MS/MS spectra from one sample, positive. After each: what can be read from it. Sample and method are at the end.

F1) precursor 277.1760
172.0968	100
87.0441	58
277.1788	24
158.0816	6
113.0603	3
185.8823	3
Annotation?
Tentative composition C12H25N2O5+. Estimated probability 0.90. Eluted at 4.5 min.
Peak formulas, by exact mass: 87.0441: C4H7O2+ loss of C8H18N2O3; 158.0816: C7H12NO3+ loss of C5H13NO2; 172.0968: C8H14NO3+ loss of C4H11NO2; 277.1788: precursor

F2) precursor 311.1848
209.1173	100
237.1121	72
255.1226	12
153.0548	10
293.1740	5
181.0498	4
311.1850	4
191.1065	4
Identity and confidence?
Ion C17H27O5+, likely [M+H]+ of C17H26O5; structure open. Estimated probability 0.83. Eluted at 4.6 min.
Peak formulas, by exact mass: 153.0548: C8H9O3+ loss of C9H18O2; 181.0498: C9H9O4+ loss of C8H18O; 191.1065: C12H15O2+ loss of C5H12O3; 209.1173: C12H17O3+ loss of C5H10O2; 237.1121: C13H17O4+ loss of C4H10O; 255.1226: C13H19O5+ loss of C4H8; 293.1740: C17H25O4+ loss of H2O; 311.1850: precursor

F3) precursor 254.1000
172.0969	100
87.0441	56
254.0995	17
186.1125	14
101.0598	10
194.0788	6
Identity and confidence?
Tentatively 2-[acetyl(2-acetyloxyethyl)amino]ethyl acetate, CC(=O)OCCN(CCOC(C)=O)C(C)=O (C10H17NO5, [M+Na]+). Class: Carboxylic acids and derivatives. Estimated probability 0.65. Eluted at 4.6 min.
Ranked candidates for C10H17NO5 [M+Na]+: 65% 2-[acetyl(2-acetyloxyethyl)amino]ethyl acetate, CC(=O)OCCN(CCOC(C)=O)C(C)=O; 35% none of these
Peak formulas, by exact mass: 87.0441: C4H7O2+ loss of C6H10NNaO3; 101.0598: C5H9O2+ loss of C5H8NNaO3; 172.0969: C8H14NO3+ loss of C2H3NaO2; 186.1125: C9H16NO3+ loss of CHNaO2; 194.0788: C8H13NNaO3+ loss of C2H4O2; 254.0995: precursor

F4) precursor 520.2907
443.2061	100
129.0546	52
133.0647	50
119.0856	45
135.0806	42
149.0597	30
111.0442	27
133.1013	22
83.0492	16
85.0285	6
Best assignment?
Ion C28H42NO8+, likely [M+NH4]+ of C28H38O8; structure open. Estimated probability 0.79. Eluted at 4.7 min.
Peak formulas, by exact mass: 83.0492: C5H7O+; 85.0285: C4H5O2+; 111.0442: C6H7O2+; 119.0856: C9H11+; 129.0546: C6H9O3+; 133.0647: C9H9O+; 133.1013: C10H13+; 135.0806: C9H11O+; 149.0597: C9H9O2+; 443.2061: C25H31O7+ loss of C3H11NO

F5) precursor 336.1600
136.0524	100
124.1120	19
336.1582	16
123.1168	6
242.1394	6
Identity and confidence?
Tentative formulas, best first: C21H22NO3+ (88% of fragment height). Assuming C21H22NO3+: peaks explained: 124.1120 C8H14N+, 123.1168 C9H15+. Eluted at 4.7 min.

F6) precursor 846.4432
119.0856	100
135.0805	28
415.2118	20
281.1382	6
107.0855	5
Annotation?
Fragments with one fitting formula: 135.0805 C9H11O+, 119.0856 C9H11+, 107.0855 C8H11+. Eluted at 4.8 min.

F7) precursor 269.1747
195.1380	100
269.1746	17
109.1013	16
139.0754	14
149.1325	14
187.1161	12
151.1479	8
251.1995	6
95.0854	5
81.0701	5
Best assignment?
Ion C15H25O4+, likely [M+H]+ of C15H24O4; structure open. Estimated probability 0.85. Eluted at 4.9 min.
Peak formulas, by exact mass: 81.0701: C6H9+ loss of C9H16O4; 95.0854: C7H11+ loss of C8H14O4; 109.1013: C8H13+ loss of C7H12O4; 139.0754: C8H11O2+ loss of C7H14O2; 149.1325: C11H17+ loss of C4H8O4; 151.1479: C11H19+ loss of C4H6O4; 195.1380: C12H19O2+ loss of C3H6O2; 269.1746: precursor

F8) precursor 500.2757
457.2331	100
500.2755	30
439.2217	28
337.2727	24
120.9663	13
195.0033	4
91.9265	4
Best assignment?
Probably LPE 18:2, C23H44NO7P, as [M+Na]+. A better scan would help confirm this. Estimated probability 0.85. Eluted at 5.0 min.
Peak formulas, by exact mass: 439.2217: C21H37NaO6P+ loss of C2H7NO; 457.2331: C21H39NaO7P+ loss of C2H5N; 500.2755: precursor

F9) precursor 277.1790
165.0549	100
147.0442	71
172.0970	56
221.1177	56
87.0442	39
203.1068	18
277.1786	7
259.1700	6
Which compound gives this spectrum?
Likely 3,5-Di-tert-butyl-4-hydroxycinnamic acid, (E)-, CC(C)(C)c1cc(C=CC(=O)O)cc(C(C)(C)C)c1O (C17H24O3, [M+H]+). Estimated probability 0.71. Eluted at 5.1 min.
Ranked candidates for C17H24O3 [M+H]+: 71% 3,5-Di-tert-butyl-4-hydroxycinnamic acid, (E)-, CC(C)(C)c1cc(C=CC(=O)O)cc(C(C)(C)C)c1O; 29% none of these
Peak formulas, by exact mass: 87.0442: C4H7O2+ loss of C13H18O; 147.0442: C9H7O2+ coumaroyl acylium; 165.0549: C9H9O3+ loss of C8H16; 203.1068: C13H15O2+ loss of C4H10O; 221.1177: C13H17O3+ from *c1cc(C=CC(=O)O)cc(C(C)(C)C)c1O; 259.1700: C17H23O2+ loss of H2O; 277.1786: precursor

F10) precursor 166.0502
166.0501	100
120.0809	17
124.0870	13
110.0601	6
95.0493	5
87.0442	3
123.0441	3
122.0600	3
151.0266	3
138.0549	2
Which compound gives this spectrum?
Ion C8H8NO3+, likely [M+H]+ of C8H7NO3; structure open. Eluted at 5.1 min.

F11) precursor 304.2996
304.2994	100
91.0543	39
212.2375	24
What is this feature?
[M]+ of C21H38N: Benzododecinium, CCCCCCCCCCCC[N+](C)(C)Cc1ccccc1, or an isomer much like it. Estimated probability 0.97. Eluted at 5.1 min.
Ranked candidates for C21H38N [M]+: 97% Benzododecinium, CCCCCCCCCCCC[N+](C)(C)Cc1ccccc1; 3% none of these
Peak formulas, by exact mass: 91.0543: C7H7+; 212.2375: C14H30N+ loss of C7H8; 304.2994: precursor

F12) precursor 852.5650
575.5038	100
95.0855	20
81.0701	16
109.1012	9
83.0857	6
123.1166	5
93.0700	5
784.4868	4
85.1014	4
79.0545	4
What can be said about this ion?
A weak lead: PI 34:2, C43H79O13P, [M+NH4]+. Estimated probability 0.58. Eluted at 5.3 min.
Peak formulas, by exact mass: 81.0701: C6H9+; 83.0857: C6H11+; 85.1014: C6H13+; 93.0700: C7H9+; 95.0855: C7H11+; 109.1012: C8H13+; 123.1166: C9H15+; 575.5038: C37H67O4+

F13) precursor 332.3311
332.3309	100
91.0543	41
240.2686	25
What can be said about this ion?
[M]+ of C23H42N: Benzyl-dimethyl-tetradecylammonium, CCCCCCCCCCCCCC[N+](C)(C)Cc1ccccc1, or an isomer much like it. Estimated probability 0.97. Eluted at 5.4 min.
Ranked candidates for C23H42N [M]+: 97% Benzyl-dimethyl-tetradecylammonium, CCCCCCCCCCCCCC[N+](C)(C)Cc1ccccc1; 3% none of these
Peak formulas, by exact mass: 91.0543: C7H7+; 240.2686: C16H34N+ loss of C7H8; 332.3309: precursor

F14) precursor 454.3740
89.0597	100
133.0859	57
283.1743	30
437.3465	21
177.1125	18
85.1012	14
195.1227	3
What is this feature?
Tentatively CCCCCCCCCCCOCCOCCOCCOCCOCCOCCO or a related isomer (C23H48O7, [M+NH4]+). Estimated probability 0.65. Eluted at 5.4 min.
Ranked candidates for C23H48O7 [M+NH4]+: 65% CCCCCCCCCCCOCCOCCOCCOCCOCCOCCO; 35% none of these
Peak formulas, by exact mass: 85.1012: C6H13+; 89.0597: C4H9O2+; 133.0859: C6H13O3+; 177.1125: C8H17O4+; 283.1743: C12H27O7+ loss of C11H25N; 437.3465: C23H49O7+ loss of NH3

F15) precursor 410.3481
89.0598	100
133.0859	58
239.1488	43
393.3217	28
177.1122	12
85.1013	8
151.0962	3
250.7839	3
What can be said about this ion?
Tentatively 2-[2-[2-[2-(2-undecoxyethoxy)ethoxy]ethoxy]ethoxy]ethanol, CCCCCCCCCCCOCCOCCOCCOCCOCCO or a related isomer (C21H44O6, [M+NH4]+). Estimated probability 0.66. Eluted at 5.4 min.
Ranked candidates for C21H44O6 [M+NH4]+: 66% 2-[2-[2-[2-(2-undecoxyethoxy)ethoxy]ethoxy]ethoxy]ethanol, CCCCCCCCCCCOCCOCCOCCOCCOCCO; 5% CC(C)CCCCCCCCOCCOCCOCCOCCOCCO; 29% none of these
Peak formulas, by exact mass: 85.1013: C6H13+; 239.1488: C10H23O6+ loss of C11H25N; 393.3217: C21H45O6+ loss of NH3

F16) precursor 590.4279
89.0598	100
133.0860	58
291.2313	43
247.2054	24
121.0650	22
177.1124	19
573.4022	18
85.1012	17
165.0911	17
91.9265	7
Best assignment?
Tentatively CCCCCCCCCc1ccc(OCCOCCOCCOCCOCCOCCOCCOCCO)cc1 or a related isomer (C31H56O9, [M+NH4]+). Class: Phenol ethers. Estimated probability 0.52. Eluted at 5.4 min.
Ranked candidates for C31H56O9 [M+NH4]+: 30% CCCCCCCCCc1ccc(OCCOCCOCCOCCOCCOCCOCCOCCO)cc1; 20% CCCCCCC(C)(C)c1ccc(OCCOCCOCCOCCOCCOCCOCCOCCO)cc1; 50% none of these
Peak formulas, by exact mass: 85.1012: C6H13+; 121.0650: C8H9O+; 165.0911: C10H13O2+; 247.2054: C17H27O+; 291.2313: C19H31O2+; 573.4022: C31H57O9+ loss of NH3

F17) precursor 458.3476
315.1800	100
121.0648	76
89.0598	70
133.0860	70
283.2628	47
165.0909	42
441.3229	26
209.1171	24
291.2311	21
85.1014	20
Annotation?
Tentatively CCCCCCCCCc1ccc(OCCOCCOCCOCCOCCO)cc1 or a related isomer (C25H44O6, [M+NH4]+). Estimated probability 0.51. Eluted at 5.4 min.
Ranked candidates for C25H44O6 [M+NH4]+: 28% CCCCCCC(C)(C)c1ccc(OCCOCCOCCOCCOCCO)cc1; 14% CCCCCCCCCc1ccc(OCCOCCOCCOCCOCCO)cc1; 58% none of these
Peak formulas, by exact mass: 85.1014: C6H13+; 121.0648: C8H9O+; 165.0909: C10H13O2+; 209.1171: C12H17O3+; 283.2628: C18H35O2+ loss of C7H13NO4; 315.1800: C16H27O6+ loss of C9H21N; 441.3229: C25H45O6+ loss of NH3

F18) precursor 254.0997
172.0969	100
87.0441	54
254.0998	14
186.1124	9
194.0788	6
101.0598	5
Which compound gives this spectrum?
Tentatively 2-[acetyl(2-acetyloxyethyl)amino]ethyl acetate, CC(=O)OCCN(CCOC(C)=O)C(C)=O (C10H17NO5, [M+Na]+). Estimated probability 0.65. Eluted at 5.4 min.
Ranked candidates for C10H17NO5 [M+Na]+: 65% 2-[acetyl(2-acetyloxyethyl)amino]ethyl acetate, CC(=O)OCCN(CCOC(C)=O)C(C)=O; 35% none of these
Peak formulas, by exact mass: 87.0441: C4H7O2+ loss of C6H10NNaO3; 101.0598: C5H9O2+ loss of C5H8NNaO3; 172.0969: C8H14NO3+ loss of C2H3NaO2; 186.1124: C9H16NO3+ loss of CHNaO2; 194.0788: C8H13NNaO3+ loss of C2H4O2; 254.0998: precursor

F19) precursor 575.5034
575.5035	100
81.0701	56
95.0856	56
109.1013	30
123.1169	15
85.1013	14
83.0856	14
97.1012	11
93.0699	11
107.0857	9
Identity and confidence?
Tentative composition C37H67O4+. The call may need more than this one scan. Estimated probability 0.75. Eluted at 5.4 min.
Peak formulas, by exact mass: 81.0701: C6H9+; 83.0856: C6H11+; 85.1013: C6H13+; 93.0699: C7H9+; 95.0856: C7H11+; 97.1012: C7H13+; 107.0857: C8H11+; 109.1013: C8H13+; 123.1169: C9H15+; 575.5035: precursor

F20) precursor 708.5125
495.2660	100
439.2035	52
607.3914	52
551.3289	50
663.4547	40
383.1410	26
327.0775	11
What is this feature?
Losses from the precursor: C2H7N to 663.4547. Tentative formulas, best first: C44H71NO4P+ (100% of fragment height). Eluted at 5.4 min.

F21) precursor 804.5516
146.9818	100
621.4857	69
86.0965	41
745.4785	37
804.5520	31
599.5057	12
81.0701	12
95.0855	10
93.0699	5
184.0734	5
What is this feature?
A weak lead: PC 36:4, C44H80NO8P, [M+Na]+. Estimated probability 0.59. Eluted at 5.5 min.
Peak formulas, by exact mass: 81.0701: C6H9+; 86.0965: C5H12N+; 93.0699: C7H9+; 95.0855: C7H11+; 146.9818: C2H5NaO4P+; 745.4785: C41H71NaO8P+ loss of C3H9N; 804.5520: precursor

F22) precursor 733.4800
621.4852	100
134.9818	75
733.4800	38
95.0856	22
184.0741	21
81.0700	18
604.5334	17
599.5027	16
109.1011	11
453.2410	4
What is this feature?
Tentatively CCCCCC=CCC=CCCCCCCCC(=O)OCC(COP(=O)(O)OC)OC(=O)CCCCCCCC=CCC=CCCCCC or a related isomer (C40H71O8P, [M+Na]+). Estimated probability 0.61. Eluted at 5.5 min.
Ranked candidates for C40H71O8P [M+Na]+: 61% CCCCCC=CCC=CCCCCCCCC(=O)OCC(COP(=O)(O)OC)OC(=O)CCCCCCCC=CCC=CCCCCC; 4% CCC=CCC=CCC=CCCCCCCCCCC(=O)OC(COC(=O)CCCCCCCC=CCCCCCC)COP(=O)(O)OC; 35% none of these
Peak formulas, by exact mass: 81.0700: C6H9+; 95.0856: C7H11+; 109.1011: C8H13+; 134.9818: CH5NaO4P+; 184.0741: C9H12O4+•; 733.4800: precursor

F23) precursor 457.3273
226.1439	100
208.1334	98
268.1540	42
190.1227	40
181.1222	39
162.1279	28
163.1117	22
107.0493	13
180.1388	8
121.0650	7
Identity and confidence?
Tentative composition C24H45N2O6+. Another ion of the same compound would help confirm this. Estimated probability 0.58. Eluted at 5.5 min.
Peak formulas, by exact mass: 107.0493: C7H7O+; 121.0650: C8H9O+; 162.1279: C11H16N+; 163.1117: C11H15O+; 180.1388: C11H18NO+; 181.1222: C11H17O2+; 190.1227: C12H16NO+; 208.1334: C12H18NO2+; 226.1439: C12H20NO3+; 268.1540: C14H22NO4+ loss of C10H23NO2

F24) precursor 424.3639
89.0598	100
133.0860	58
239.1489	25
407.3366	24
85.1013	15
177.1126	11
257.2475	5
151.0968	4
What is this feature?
[M+NH4]+ of C22H46O6; probably Laureth-5, CCCCCCCCCCCCOCCOCCOCCOCCOCCO or a near isomer. Estimated probability 0.82. Eluted at 5.5 min.
Ranked candidates for C22H46O6 [M+NH4]+: 82% Laureth-5, CCCCCCCCCCCCOCCOCCOCCOCCOCCO; 18% none of these
Peak formulas, by exact mass: 85.1013: C6H13+; 151.0968: C6H15O4+; 239.1489: C10H23O6+ loss of C12H27N; 407.3366: C22H47O6+ loss of NH3

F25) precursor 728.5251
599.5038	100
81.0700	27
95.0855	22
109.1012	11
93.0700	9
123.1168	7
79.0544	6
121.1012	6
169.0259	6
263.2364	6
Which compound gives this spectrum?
[M+NH4]+ of C40H71O8P; probably CCCCCC=CCC=CCCCCCCCC(=O)OCC(COP(=O)(O)OC)OC(=O)CCCCCCCC=CCC=CCCCCC or a near isomer. Class: Glycerophospholipids. Estimated probability 0.74. Eluted at 5.5 min.
Ranked candidates for C40H71O8P [M+NH4]+: 74% CCCCCC=CCC=CCCCCCCCC(=O)OCC(COP(=O)(O)OC)OC(=O)CCCCCCCC=CCC=CCCCCC; 3% CCC=CCC=CCC=CCCCCCCCCCC(=O)OC(COC(=O)CCCCCCCC=CCCCCCC)COP(=O)(O)OC; 23% none of these
Peak formulas, by exact mass: 79.0544: C6H7+; 81.0700: C6H9+; 93.0700: C7H9+; 95.0855: C7H11+; 109.1012: C8H13+; 121.1012: C9H13+; 123.1168: C9H15+; 169.0259: C4H10O5P+; 263.2364: C18H31O+; 599.5038: C39H67O4+ loss of CH8NO4P

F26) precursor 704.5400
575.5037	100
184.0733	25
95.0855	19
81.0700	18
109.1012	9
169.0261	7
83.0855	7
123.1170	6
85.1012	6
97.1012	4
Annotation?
Fragments with one fitting formula: 123.1170 C9H15+, 109.1012 C8H13+, 95.0855 C7H11+, 85.1012 C6H13+, 83.0855 C6H11+, 81.0700 C6H9+. Eluted at 5.5 min.

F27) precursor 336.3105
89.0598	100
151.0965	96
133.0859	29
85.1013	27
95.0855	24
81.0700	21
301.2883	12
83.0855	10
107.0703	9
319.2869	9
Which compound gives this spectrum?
Tentatively Triethylene Glycol Monododecyl Ether, CCCCCCCCCCCCOCCOCCOCCO or a related isomer (C18H38O4, [M+NH4]+). Class: Organooxygen compounds. Estimated probability 0.70. Eluted at 5.5 min.
Ranked candidates for C18H38O4 [M+NH4]+: 70% Triethylene Glycol Monododecyl Ether, CCCCCCCCCCCCOCCOCCOCCO; 6% 2-[2-[2-(10-methylundecoxy)ethoxy]ethoxy]ethanol, CC(C)CCCCCCCCCOCCOCCOCCO; 5% 2-[2-[2-(3-methylundecoxy)ethoxy]ethoxy]ethanol, CCCCCCCCC(C)CCOCCOCCOCCO; 4% 2-[2-[2-(9-methylundecoxy)ethoxy]ethoxy]ethanol, CCC(C)CCCCCCCCOCCOCCOCCO; 3% 2-[2-[2-(5-methylundecoxy)ethoxy]ethoxy]ethanol, CCCCCCC(C)CCCCOCCOCCOCCO; 12% none of these
Peak formulas, by exact mass: 81.0700: C6H9+; 83.0855: C6H11+; 85.1013: C6H13+; 95.0855: C7H11+; 107.0703: C4H11O3+; 151.0965: C6H15O4+ loss of C12H27N

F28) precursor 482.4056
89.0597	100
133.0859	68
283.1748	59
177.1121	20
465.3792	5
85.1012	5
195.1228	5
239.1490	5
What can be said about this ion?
Ion C25H56NO7+, likely [M+NH4]+ of C25H52O7; structure open. Estimated probability 0.88. Eluted at 5.6 min.
Ranked candidates for C25H52O7 [M+NH4]+: 27% CCCCCCCCCCCCCOCCOCCOCCOCCOCCOCCO; 8% CCCCCCCCCCCC(C)OCCOCCOCCOCCOCCOCCO (in silico); 65% none of these
Peak formulas, by exact mass: 85.1012: C6H13+; 195.1228: C8H19O5+; 239.1490: C10H23O6+; 283.1748: C12H27O7+ loss of C13H29N; 465.3792: C25H53O7+ loss of NH3

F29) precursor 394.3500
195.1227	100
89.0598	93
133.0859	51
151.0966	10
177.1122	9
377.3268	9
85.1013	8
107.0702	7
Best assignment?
Fragments with one fitting formula: 151.0966 C6H15O4+, 133.0859 C6H13O3+, 107.0702 C4H11O3+, 89.0598 C4H9O2+, 85.1013 C6H13+. Often a marker: 133.0859 (polyethylene glycol unit), 89.0598 (polyethylene glycol unit); isomers are possible. Eluted at 5.6 min.

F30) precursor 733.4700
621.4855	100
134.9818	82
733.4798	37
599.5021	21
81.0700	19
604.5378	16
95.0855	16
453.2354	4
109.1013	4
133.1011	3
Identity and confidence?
Tentative composition C40H69NaO8P+. What was isolated is the M+2 isotope of that ion. Estimated probability 0.53. Eluted at 5.6 min.

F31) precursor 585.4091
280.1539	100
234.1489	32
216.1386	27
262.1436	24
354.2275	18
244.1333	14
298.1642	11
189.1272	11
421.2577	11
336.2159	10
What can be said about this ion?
No confident match or formula. Eluted at 5.7 min.

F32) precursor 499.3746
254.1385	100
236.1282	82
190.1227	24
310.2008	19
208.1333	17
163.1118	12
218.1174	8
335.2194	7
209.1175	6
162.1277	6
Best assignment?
Tentative composition C27H51N2O6+. Estimated probability 0.61. Eluted at 5.7 min.
Peak formulas, by exact mass: 162.1277: C11H16N+; 163.1118: C11H15O+; 190.1227: C12H16NO+; 208.1333: C12H18NO2+; 209.1175: C12H17O3+; 218.1174: C13H16NO2+; 236.1282: C13H18NO3+; 254.1385: C13H20NO4+; 310.2008: C17H28NO4+ loss of C10H23NO2; 335.2194: C15H31N2O6+ loss of C12H20

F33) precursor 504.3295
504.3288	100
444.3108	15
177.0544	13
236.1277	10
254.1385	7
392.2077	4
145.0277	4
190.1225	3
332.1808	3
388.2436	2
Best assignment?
Ion C27H47NNaO6+, likely [M+Na]+ of C27H47NO6; structure open. A better scan would help confirm this. Estimated probability 0.72. Eluted at 5.7 min.
Peak formulas, by exact mass: 145.0277: C9H5O2+; 177.0544: C10H9O3+; 190.1225: C12H16NO+; 236.1277: C13H18NO3+; 254.1385: C13H20NO4+; 444.3108: C27H42NO4+ loss of H5NaO2; 504.3288: precursor

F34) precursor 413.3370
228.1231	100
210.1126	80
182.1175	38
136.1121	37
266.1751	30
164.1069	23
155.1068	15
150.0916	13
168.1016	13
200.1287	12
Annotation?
Tentative composition C23H45N2O4+. Estimated probability 0.78. Eluted at 5.7 min.
Peak formulas, by exact mass: 136.1121: C9H14N+; 150.0916: C9H12NO+; 155.1068: C9H15O2+; 164.1069: C10H14NO+; 168.1016: C9H14NO2+; 182.1175: C10H16NO2+; 200.1287: C10H18NO3+; 210.1126: C11H16NO3+; 228.1231: C11H18NO4+ loss of C12H27N

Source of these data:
Source: Zea mays
Instrument: Q-Exactive
Preparation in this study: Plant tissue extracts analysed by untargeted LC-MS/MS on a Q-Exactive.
Treatment: uninoculated control
Time: time point T4
Material: root
Project: Corn Time Laps II
MassIVE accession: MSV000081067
